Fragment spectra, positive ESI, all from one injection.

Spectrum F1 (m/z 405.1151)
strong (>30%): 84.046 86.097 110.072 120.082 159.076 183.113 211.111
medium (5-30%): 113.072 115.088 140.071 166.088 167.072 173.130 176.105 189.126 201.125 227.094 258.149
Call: Low-mass fragments fit 159.076 C6H11N2O3+, 140.071 C7H10NO2+, 110.072 C5H8N3+, 86.097 C5H12N+. Commonly read as 110.072 (histidine immonium), 86.097 (leucine or isoleucine immonium), though other structures fit. Formula: undetermined. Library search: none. tR 0.6 min.

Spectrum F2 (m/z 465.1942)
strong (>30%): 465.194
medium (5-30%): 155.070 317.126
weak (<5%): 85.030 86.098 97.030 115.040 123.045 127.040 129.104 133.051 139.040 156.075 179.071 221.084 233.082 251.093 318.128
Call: Low-mass fragments fit 155.070 C8H11O3+, 133.051 C6H5N4+. Formula: undetermined. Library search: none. tR 1.4 min.

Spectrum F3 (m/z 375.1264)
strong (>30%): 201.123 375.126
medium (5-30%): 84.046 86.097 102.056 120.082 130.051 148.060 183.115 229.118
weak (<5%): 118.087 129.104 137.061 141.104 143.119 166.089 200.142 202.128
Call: Low-mass fragments fit 118.087 C5H12NO2+, 86.097 C5H12N+. Commonly read as 86.097 (leucine or isoleucine immonium), though other structures fit. Formula: undetermined. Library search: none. tR 0.6 min.

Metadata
Organism: Homo sapiens
MS platform: Q Exactive
Preparation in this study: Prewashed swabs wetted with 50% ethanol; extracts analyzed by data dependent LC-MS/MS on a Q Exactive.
Extract: 50% ethanol swab
Material: skin and surface swab
Study: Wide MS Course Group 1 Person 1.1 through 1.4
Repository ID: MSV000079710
